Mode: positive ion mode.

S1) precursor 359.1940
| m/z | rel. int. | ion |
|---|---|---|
| 359.1936 | 100 | precursor |
| 313.1882 | 3 | C14H25N4O4+ (loss of CH2O2) |
| 247.1296 | 2 | C10H19N2O5+ |
| 243.1351 | 3 | C11H19N2O4+ |
| 242.1145 | 3 | C10H16N3O4+ |
| 232.1698 | 5 | C13H20N4+• |
| 231.1348 | 2 | C10H19N2O4+ |
| 227.1758 | 5 | C12H23N2O2+ |
| 209.0929 | 2 | C10H13N2O3+ |
| 199.1814 | 15 | C11H23N2O+ |
| 181.0978 | 2 | C9H13N2O2+ |
| 146.0929 | 6 | C5H12N3O2+ |
| 133.0614 | 2 | C4H9N2O3+ |
| 132.1026 | 3 | C6H14NO2+ |
| 129.1028 | 2 | C6H13N2O+ |
| 127.1123 | 6 | C8H15O+ |
| 116.0709 | 7 | C5H10NO2+ |
| 110.1051 | 2 |  |
| 109.1016 | 22 | C8H13+ |
| 102.0554 | 2 | C4H8NO2+ |
| 101.0601 | 2 | C5H9O2+ |
| 87.0443 | 2 | C4H7O2+ |
| 86.0967 | 38 | C5H12N+ |
| 84.0811 | 7 | C5H10N+ |
| 84.0445 | 2 | C4H6NO+ |
| 72.0812 | 4 | C4H10N+ |
| 70.0656 | 7 | C4H8N+ |
| 67.0547 | 6 | C5H7+ |
Annotation: Ion formula probably C15H27N4O6+. This scan alone may not settle the call. RT = 1.1 min

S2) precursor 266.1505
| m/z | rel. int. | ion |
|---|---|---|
| 266.1504 | 12 | precursor |
| 222.1131 | 8 | C12H16NO3+ (loss of CH4N2) |
| 207.0659 | 28 |  |
| 204.1027 | 13 | C12H14NO2+ (loss of CH6N2O) |
| 192.1026 | 7 | C11H14NO2+ (loss of C2H6N2O) |
| 176.1076 | 12 | C11H14NO+ (loss of C2H6N2O2) |
| 167.0822 | 4 | C8H11N2O2+ (loss of C5H9NO) |
| 166.0868 | 5 | C9H12NO2+ |
| 147.0963 | 5 |  |
| 146.0930 | 100 | C5H12N3O2+ |
| 144.0484 | 5 |  |
| 122.0719 | 17 | C6H8N3+ |
| 121.0653 | 40 | C8H9O+ |
| 114.0918 | 10 | C6H12NO+ |
| 101.0601 | 5 | C5H9O2+ |
| 87.0444 | 6 | C4H7O2+ |
Annotation: Ion formula probably C13H20N3O3+. RT = 1.2 min

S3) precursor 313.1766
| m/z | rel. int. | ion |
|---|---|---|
| 313.1764 | 100 | precursor |
| 297.1815 | 4 |  |
| 268.2026 | 22 |  |
| 268.1659 | 3 |  |
| 251.1757 | 8 | C14H23N2O2+ (loss of CH2O3) |
| 236.0922 | 4 | C12H14NO4+ (loss of C3H11NO) |
| 213.1242 | 8 | C10H17N2O3+ |
| 199.1449 | 11 | C10H19N2O2+ |
| 195.1138 | 16 | C10H15N2O2+ |
| 195.0662 | 8 | C10H11O4+ |
| 171.1497 | 21 | C9H19N2O+ |
| 156.0772 | 12 |  |
| 152.1076 | 7 | C9H14NO+ |
| 136.0765 | 5 | C8H10NO+ |
| 129.1026 | 4 | C6H13N2O+ |
| 118.0867 | 19 | C5H12NO2+ |
| 116.0710 | 40 | C5H10NO2+ |
| 112.0875 | 5 |  |
| 110.0717 | 29 |  |
| 104.0532 | 5 |  |
| 101.0600 | 15 | C5H9O2+ |
| 100.0759 | 4 | C5H10NO+ |
| 95.0607 | 9 | C5H7N2+ |
| 88.0759 | 4 | C4H10NO+ |
| 84.0810 | 5 | C5H10N+ |
| 72.0812 | 22 | C4H10N+ |
| 70.0656 | 14 | C4H8N+ |
| 55.0548 | 6 | C4H7+ |
Annotation: Likely formula C15H24N2O5 ([M+H]+, ion C15H25N2O5+). This scan alone may not settle the call. RT = 1.1 min

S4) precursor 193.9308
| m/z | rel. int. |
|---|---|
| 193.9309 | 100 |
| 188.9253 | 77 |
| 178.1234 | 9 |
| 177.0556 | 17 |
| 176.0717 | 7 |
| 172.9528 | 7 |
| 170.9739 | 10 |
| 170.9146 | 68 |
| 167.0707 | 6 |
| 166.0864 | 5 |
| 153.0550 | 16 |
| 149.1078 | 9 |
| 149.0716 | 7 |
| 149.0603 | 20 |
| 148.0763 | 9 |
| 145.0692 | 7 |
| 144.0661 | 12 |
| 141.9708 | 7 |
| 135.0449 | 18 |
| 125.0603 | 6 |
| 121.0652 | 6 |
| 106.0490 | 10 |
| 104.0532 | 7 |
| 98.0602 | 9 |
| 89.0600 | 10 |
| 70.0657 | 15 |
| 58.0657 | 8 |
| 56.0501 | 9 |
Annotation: Reads as iron adduct ion (FeC3H5NO3Cl+). This scan alone may not settle the call. RT = 1.1 min

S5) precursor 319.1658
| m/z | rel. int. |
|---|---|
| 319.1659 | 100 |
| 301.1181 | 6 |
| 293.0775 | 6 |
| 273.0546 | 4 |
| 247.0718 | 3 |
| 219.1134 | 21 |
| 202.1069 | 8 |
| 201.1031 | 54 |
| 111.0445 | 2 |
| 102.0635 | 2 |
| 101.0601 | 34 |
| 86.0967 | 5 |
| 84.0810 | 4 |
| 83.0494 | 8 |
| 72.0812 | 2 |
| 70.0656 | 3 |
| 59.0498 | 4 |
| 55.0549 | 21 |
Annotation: By mass alone: 101.0601 C5H9O2+, 86.0967 C5H12N+, 84.0810 C5H10N+, 83.0494 C5H7O+, 70.0656 C4H8N+, 59.0498 C3H7O+, 55.0549 C4H7+. Formula candidates: C17H23N2O4+ (score 0.46, explains 76%). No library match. RT = 1.2 min

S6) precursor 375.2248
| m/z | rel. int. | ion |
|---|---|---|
| 375.2248 | 100 | precursor |
| 245.0774 | 10 | C9H13N2O6+ |
| 227.0670 | 4 |  |
| 217.0826 | 16 | C8H13N2O5+ |
| 202.0875 | 3 | C12H12NO2+ |
| 199.0723 | 5 | C8H11N2O4+ |
| 197.1291 | 3 | C10H17N2O2+ |
| 189.1244 | 4 | C8H17N2O3+ |
| 181.0613 | 14 | C8H9N2O3+ |
| 179.0348 | 5 | C9H7O4+ |
| 173.0925 | 3 | C7H13N2O3+ |
| 146.0930 | 4 | C5H12N3O2+ |
| 132.1025 | 21 | C6H14NO2+ |
| 130.0869 | 5 | C6H12NO2+ |
| 129.1026 | 3 | C6H13N2O+ |
| 123.0443 | 3 | C7H7O2+ |
| 117.0550 | 3 | C5H9O3+ |
| 116.0711 | 3 | C5H10NO2+ |
| 112.0761 | 3 | C6H10NO+ |
| 102.0553 | 8 | C4H8NO2+ |
| 88.0396 | 5 | C3H6NO2+ |
| 86.0967 | 33 | C5H12N+ |
| 84.0811 | 8 | C5H10N+ |
| 84.0447 | 10 | C4H6NO+ |
| 81.0339 | 3 | C5H5O+ |
| 74.0605 | 3 | C3H8NO+ |
| 72.0813 | 9 | C4H10N+ |
| 70.0657 | 7 | C4H8N+ |
Annotation: Ion formula probably C16H31N4O6+. This ion alone may not settle the call. RT = 1.1 min

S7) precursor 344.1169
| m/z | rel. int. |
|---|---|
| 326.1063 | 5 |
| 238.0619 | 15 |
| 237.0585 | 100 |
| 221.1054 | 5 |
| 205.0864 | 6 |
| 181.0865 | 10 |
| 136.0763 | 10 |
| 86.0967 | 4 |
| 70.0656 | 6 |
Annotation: Formula candidates: C15H22NO6S+ (score 0.62, explains 86%). If right, neutral C15H21NO6S, [M+H]+. Assuming C15H22NO6S+: main product ions: 326.1063 C15H20NO5S+, 237.0585 C12H13O3S+, 205.0864 C12H13O3+, 181.0865 C10H13O3+, 136.0763 C8H10NO+, 86.0967 C5H12N+, 70.0656 C4H8N+. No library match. RT = 1.2 min

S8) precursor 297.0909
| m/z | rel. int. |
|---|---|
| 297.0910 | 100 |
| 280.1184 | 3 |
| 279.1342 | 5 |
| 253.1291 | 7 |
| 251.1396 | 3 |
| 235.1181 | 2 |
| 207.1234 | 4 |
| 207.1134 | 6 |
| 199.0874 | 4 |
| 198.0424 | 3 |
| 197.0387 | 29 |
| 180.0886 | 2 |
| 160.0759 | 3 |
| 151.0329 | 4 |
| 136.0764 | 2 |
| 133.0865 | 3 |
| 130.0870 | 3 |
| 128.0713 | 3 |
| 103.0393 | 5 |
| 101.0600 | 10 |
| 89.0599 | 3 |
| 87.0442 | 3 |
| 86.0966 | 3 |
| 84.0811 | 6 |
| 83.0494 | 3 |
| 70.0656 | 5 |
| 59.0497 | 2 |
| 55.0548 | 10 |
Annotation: Precursor loses C6H10O4 to 151.0329. Formula candidates: C13H17N2O4S+ (score 0.54, explains 78%). If right, neutral C13H16N2O4S, [M+H]+. Assuming C13H17N2O4S+: fragments: 207.1134 C11H15N2O2+, 199.0874 C12H11N2O+, 197.0387 C8H9N2O2S+, 160.0759 C10H10NO+, 151.0329 C7H7N2S+, 136.0764 C8H10NO+, 133.0865 C6H13O3+, 130.0870 C6H12NO2+, 128.0713 C6H10NO2+, 103.0393 C4H7O3+, 101.0600 C5H9O2+, 89.0599 C4H9O2+, 87.0442 C4H7O2+, 86.0966 C5H12N+, 84.0811 C5H10N+, 83.0494 C5H7O+, 70.0656 C4H8N+, 59.0497 C3H7O+, 55.0548 C4H7+. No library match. RT = 1.1 min

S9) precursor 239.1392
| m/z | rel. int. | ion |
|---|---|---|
| 239.1394 | 45 | precursor |
| 223.1447 | 10 |  |
| 223.1080 | 10 | C11H15N2O3+ (loss of CH4) |
| 222.1326 | 18 |  |
| 222.1143 | 6 |  |
| 221.1290 | 100 | C12H17N2O2+ (loss of H2O) |
| 205.0977 | 6 | C11H13N2O2+ (loss of CH6O) |
| 194.0820 | 5 | C10H12NO3+ (loss of C2H7N) |
| 193.9309 | 20 |  |
| 193.1342 | 4 | C11H17N2O+ (loss of CH2O2) |
| 193.0980 | 4 | C10H13N2O2+ (loss of C2H6O) |
| 193.0699 | 7 |  |
| 192.0663 | 5 |  |
| 188.9252 | 5 |  |
| 170.9147 | 9 |  |
| 143.0536 | 9 |  |
| 142.0505 | 19 | C6H8NO3+ (loss of C6H11N) |
| 121.0764 | 8 | C7H9N2+ |
| 121.0652 | 5 | C8H9O+ |
| 115.0587 | 5 |  |
| 114.0552 | 12 | C5H8NO2+ |
| 101.0601 | 8 | C5H9O2+ |
| 89.0599 | 5 |  |
| 84.0448 | 8 | C4H6NO+ |
| 82.0654 | 5 | C5H8N+ |
| 70.0656 | 6 | C4H8N+ |
| 55.0548 | 5 | C4H7+ |
Annotation: Ion formula C12H19N2O3+; adduct and structure open. This scan alone may not settle the call. RT = 1.1 min

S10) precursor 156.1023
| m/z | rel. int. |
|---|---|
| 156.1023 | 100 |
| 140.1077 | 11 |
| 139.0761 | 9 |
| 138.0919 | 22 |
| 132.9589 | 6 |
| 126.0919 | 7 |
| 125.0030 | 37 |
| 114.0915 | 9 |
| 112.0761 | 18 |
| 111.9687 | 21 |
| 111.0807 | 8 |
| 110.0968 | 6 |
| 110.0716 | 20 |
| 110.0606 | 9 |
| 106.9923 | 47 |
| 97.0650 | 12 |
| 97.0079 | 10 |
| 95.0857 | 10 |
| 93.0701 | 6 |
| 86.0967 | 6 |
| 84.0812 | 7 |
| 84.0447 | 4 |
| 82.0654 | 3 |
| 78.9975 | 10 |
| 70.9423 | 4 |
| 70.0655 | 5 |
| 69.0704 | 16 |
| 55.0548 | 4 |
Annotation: Likely formula C8H13NO2 ([M+H]+, ion C8H14NO2+). RT = 1.2 min

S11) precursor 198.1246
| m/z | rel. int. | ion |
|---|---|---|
| 198.1245 | 100 | precursor |
| 182.0819 | 3 |  |
| 181.1171 | 4 |  |
| 181.0866 | 3 |  |
| 180.1137 | 59 | C9H14N3O+ (loss of H2O) |
| 158.9619 | 3 |  |
| 154.0867 | 20 | C8H12NO2+ (loss of CH4N2) |
| 153.1392 | 4 |  |
| 153.0913 | 3 |  |
| 152.1073 | 4 |  |
| 136.0762 | 6 | C8H10NO+ (loss of CH6N2O) |
| 135.0808 | 3 |  |
| 128.9512 | 9 |  |
| 126.0919 | 4 | C7H12NO+ (loss of C2H4N2O) |
| 112.0872 | 4 | C5H10N3+ (loss of C4H6O2) |
| 106.9922 | 2 |  |
| 101.0712 | 4 | C4H9N2O+ (loss of C5H7NO) |
| 87.0556 | 3 | C3H7N2O+ |
| 74.0969 | 3 | C4H12N+ |
| 70.0656 | 3 | C4H8N+ |
Annotation: Ion formula probably C9H16N3O2+. RT = 1.1 min

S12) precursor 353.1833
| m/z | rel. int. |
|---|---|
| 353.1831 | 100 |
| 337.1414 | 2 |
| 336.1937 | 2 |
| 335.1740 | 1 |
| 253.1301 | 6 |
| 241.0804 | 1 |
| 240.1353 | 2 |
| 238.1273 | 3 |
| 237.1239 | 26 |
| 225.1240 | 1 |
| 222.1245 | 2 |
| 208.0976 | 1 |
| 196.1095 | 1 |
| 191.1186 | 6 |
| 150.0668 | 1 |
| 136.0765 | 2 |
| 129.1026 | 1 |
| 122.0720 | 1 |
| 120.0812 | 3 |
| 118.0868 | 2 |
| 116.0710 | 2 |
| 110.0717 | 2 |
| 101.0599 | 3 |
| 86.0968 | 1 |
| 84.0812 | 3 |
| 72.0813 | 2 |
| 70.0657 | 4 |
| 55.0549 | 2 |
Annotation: By mass alone: 136.0765 C8H10NO+, 129.1026 C6H13N2O+, 122.0720 C6H8N3+, 120.0812 C8H10N+, 118.0868 C5H12NO2+, 116.0710 C5H10NO2+, 110.0717 C5H8N3+, 101.0599 C5H9O2+, 84.0812 C5H10N+, 72.0813 C4H10N+, 70.0657 C4H8N+, 55.0549 C4H7+. Formula candidates: C16H25N4O5+ (score 0.44, explains 92%). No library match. RT = 1.1 min

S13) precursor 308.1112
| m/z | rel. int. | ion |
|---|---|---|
| 308.1112 | 100 | precursor |
| 291.1342 | 3 |  |
| 290.1017 | 2 | C13H17NNaO5+ (loss of H2O) |
| 282.1929 | 3 |  |
| 272.1149 | 2 |  |
| 271.1114 | 5 |  |
| 261.0935 | 2 |  |
| 260.0899 | 7 | C12H15NNaO4+ (loss of CH4O2) |
| 244.1084 | 2 |  |
| 242.0793 | 2 |  |
| 223.1082 | 3 |  |
| 219.1133 | 3 |  |
| 209.1293 | 3 |  |
| 196.1091 | 2 |  |
| 192.1024 | 2 | C11H14NO2+ |
| 191.1184 | 12 |  |
| 166.0867 | 9 | C9H12NO2+ |
| 163.1234 | 3 |  |
| 130.0866 | 2 | C6H12NO2+ |
| 129.1028 | 2 |  |
| 120.0812 | 23 | C8H10N+ |
| 117.0662 | 3 |  |
| 101.0600 | 6 | C5H9O2+ |
| 86.0967 | 5 | C5H12N+ |
| 84.0811 | 8 | C5H10N+ |
| 72.0812 | 3 | C4H10N+ |
| 70.0657 | 6 | C4H8N+ |
| 55.0548 | 4 | C4H7+ |
Annotation: Ion formula probably C13H19NNaO6+. This ion alone may not settle the call. RT = 1.2 min

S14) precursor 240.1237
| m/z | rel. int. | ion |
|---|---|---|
| 240.1236 | 100 | precursor |
| 237.0921 | 13 |  |
| 223.1076 | 18 |  |
| 222.1329 | 12 |  |
| 222.1133 | 30 | C12H16NO3+ (loss of H2O) |
| 221.1290 | 40 |  |
| 219.0813 | 24 |  |
| 204.1027 | 12 | C12H14NO2+ (loss of 2 H2O) |
| 196.0980 | 9 | C10H14NO3+ (loss of C2H4O) |
| 193.9306 | 16 |  |
| 193.1063 | 8 |  |
| 192.1026 | 8 | C11H14NO2+ (loss of CH4O2) |
| 180.1025 | 10 | C10H14NO2+ (loss of C2H4O2) |
| 176.1077 | 23 | C11H14NO+ (loss of CH2O2 + H2O) |
| 170.9146 | 13 |  |
| 164.1075 | 8 | C10H14NO+ (loss of C2H4O3) |
| 140.0712 | 20 | C7H10NO2+ |
| 140.0348 | 9 | C6H6NO3+ |
| 137.0240 | 17 | C7H5O3+ |
| 134.0970 | 17 | C9H12N+ |
| 124.0763 | 8 | C7H10NO+ |
| 123.0557 | 8 |  |
| 110.0604 | 16 | C6H8NO+ |
| 108.0811 | 9 | C7H10N+ |
| 101.0601 | 20 | C5H9O2+ |
| 94.0654 | 12 | C6H8N+ |
| 85.0651 | 11 | C5H9O+ |
| 55.0548 | 9 | C4H7+ |
Annotation: Ion formula probably C12H18NO4+. RT = 1.2 min

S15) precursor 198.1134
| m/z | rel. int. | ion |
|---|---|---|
| 198.1134 | 100 | precursor |
| 195.0452 | 12 |  |
| 195.0008 | 3 |  |
| 181.1171 | 3 |  |
| 181.0866 | 3 | C10H13O3+ (loss of NH3) |
| 180.1138 | 24 |  |
| 180.1025 | 11 | C10H14NO2+ (loss of H2O) |
| 180.0661 | 6 |  |
| 177.0342 | 16 |  |
| 176.9899 | 3 |  |
| 167.0498 | 4 |  |
| 158.9618 | 3 |  |
| 154.0867 | 27 | C8H12NO2+ (loss of C2H4O) |
| 152.1074 | 13 | C9H14NO+ (loss of CH2O2) |
| 152.0711 | 3 | C8H10NO2+ (loss of C2H6O) |
| 149.0393 | 6 |  |
| 136.0762 | 3 | C8H10NO+ (loss of C2H6O2) |
| 128.9513 | 6 |  |
| 112.0760 | 6 | C6H10NO+ (loss of C4H6O2) |
| 104.0710 | 3 | C4H10NO2+ (loss of C6H6O) |
| 98.0603 | 11 | C5H8NO+ |
| 87.0443 | 5 | C4H7O2+ |
| 82.0654 | 3 | C5H8N+ |
| 74.0968 | 3 | C4H12N+ |
| 72.0812 | 6 | C4H10N+ |
| 70.0656 | 3 | C4H8N+ |
| 69.0340 | 3 | C4H5O+ |
| 55.0548 | 5 | C4H7+ |
Annotation: Ion formula probably C10H16NO3+. This ion alone may not settle the call. RT = 1.2 min

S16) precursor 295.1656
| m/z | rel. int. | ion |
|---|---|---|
| 295.1659 | 100 | precursor |
| 277.1189 | 3 |  |
| 250.0942 | 3 |  |
| 231.1138 | 3 | C13H15N2O2+ (loss of C2H8O2) |
| 197.0387 | 11 |  |
| 196.1170 | 3 |  |
| 195.1138 | 23 | C10H15N2O2+ |
| 182.0819 | 2 | C9H12NO3+ |
| 178.1062 | 6 |  |
| 177.1029 | 45 | C10H13N2O+ |
| 166.0868 | 5 | C9H12NO2+ |
| 149.1078 | 17 | C9H13N2+ |
| 142.0505 | 3 | C6H8NO3+ |
| 120.0813 | 7 | C8H10N+ |
| 102.0634 | 2 |  |
| 101.0601 | 47 | C5H9O2+ |
| 87.1001 | 2 |  |
| 86.0967 | 40 | C5H12N+ |
| 84.0811 | 4 | C5H10N+ |
| 84.0448 | 4 | C4H6NO+ |
| 83.0495 | 9 | C5H7O+ |
| 70.0656 | 2 | C4H8N+ |
| 69.0703 | 3 | C5H9+ |
| 59.0497 | 4 | C3H7O+ |
| 55.0549 | 28 | C4H7+ |
Annotation: [M+H]+ of C15H22N2O4; a weak lead is Ile-Tyr, CCC(C)C(N)C(=O)NC(Cc1ccc(O)cc1)C(=O)O or something close to it. This scan alone may not settle the call. RT = 1.1 min.
Candidates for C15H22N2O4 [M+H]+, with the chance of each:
H-Leu-Tyr-OH, CC(C)CC(N)C(=O)NC(Cc1ccc(O)cc1)C(=O)O: 0.15
Ile-Tyr, CCC(C)C(N)C(=O)NC(Cc1ccc(O)cc1)C(=O)O: 0.09
other: 0.76

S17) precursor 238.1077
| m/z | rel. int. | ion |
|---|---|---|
| 238.1072 | 19 | precursor |
| 222.1128 | 10 |  |
| 221.1290 | 64 |  |
| 210.1133 | 16 | C11H16NO3+ (loss of CO) |
| 193.9308 | 9 |  |
| 193.1062 | 14 |  |
| 192.1391 | 5 |  |
| 192.1026 | 100 | C11H14NO2+ (loss of CH2O2) |
| 192.0666 | 7 | C10H10NO3+ (loss of C2H6O) |
| 176.1076 | 5 | C11H14NO+ (loss of CH2O3) |
| 174.0919 | 5 | C11H12NO+ (loss of CH2O2 + H2O) |
| 170.9145 | 6 |  |
| 164.1076 | 25 | C10H14NO+ (loss of C2H2O3) |
| 151.1234 | 7 |  |
| 146.0971 | 17 | C10H12N+ (loss of C2H4O4) |
| 142.0506 | 6 | C6H8NO3+ (loss of C6H8O) |
| 140.0712 | 21 | C7H10NO2+ (loss of C5H6O2) |
| 137.1080 | 7 |  |
| 134.0970 | 4 | C9H12N+ |
| 123.0445 | 5 | C7H7O2+ |
| 121.0765 | 5 |  |
| 120.0812 | 8 | C8H10N+ |
| 115.0394 | 8 | C5H7O3+ |
| 110.0603 | 6 | C6H8NO+ |
| 101.0600 | 17 | C5H9O2+ |
| 55.0549 | 11 | C4H7+ |
Annotation: Likely formula C12H15NO4 ([M+H]+, ion C12H16NO4+). RT = 1.2 min.
Candidates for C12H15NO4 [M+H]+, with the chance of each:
CC1OC(=O)C(n2c(C=O)ccc2CO)C1C: 0.05
CC1OC(=O)Cn2c(C=O)ccc2C(O)C1C: 0.04
CC(C)=CC=C1C=C(C(=O)O)NC(C(=O)O)C1: 0.03
other: 0.88

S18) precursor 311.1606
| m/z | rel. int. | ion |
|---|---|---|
| 311.1608 | 100 | precursor |
| 212.1121 | 7 |  |
| 211.1084 | 68 | C10H15N2O3+ |
| 195.0662 | 10 | C10H11O4+ |
| 193.0981 | 5 | C10H13N2O2+ |
| 118.0867 | 15 | C5H12NO2+ |
| 112.0591 | 3 |  |
| 111.0557 | 49 | C5H7N2O+ |
| 101.0601 | 35 | C5H9O2+ |
| 83.0495 | 5 | C5H7O+ |
| 70.0656 | 3 | C4H8N+ |
| 55.0549 | 15 | C4H7+ |
Annotation: Likely formula C15H22N2O5 ([M+H]+, ion C15H23N2O5+). This scan alone may not settle the call. RT = 1.1 min

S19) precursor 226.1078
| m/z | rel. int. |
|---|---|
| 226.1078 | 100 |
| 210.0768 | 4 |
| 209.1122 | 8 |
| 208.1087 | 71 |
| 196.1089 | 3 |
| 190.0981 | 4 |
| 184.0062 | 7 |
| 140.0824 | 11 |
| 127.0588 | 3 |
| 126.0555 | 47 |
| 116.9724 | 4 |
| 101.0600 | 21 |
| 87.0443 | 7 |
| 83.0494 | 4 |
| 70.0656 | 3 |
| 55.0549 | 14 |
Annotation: Ion formula probably C11H16NO4+. RT = 1.2 min

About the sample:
Organism: Homo sapiens
Acquired on: Q Exactive
Sample: treatment: vegan diet; material: feces; material form: lyophilized; method: Q Exactive, C18 reverse phase, positive mode; extract: methanol-water (1:1)
Data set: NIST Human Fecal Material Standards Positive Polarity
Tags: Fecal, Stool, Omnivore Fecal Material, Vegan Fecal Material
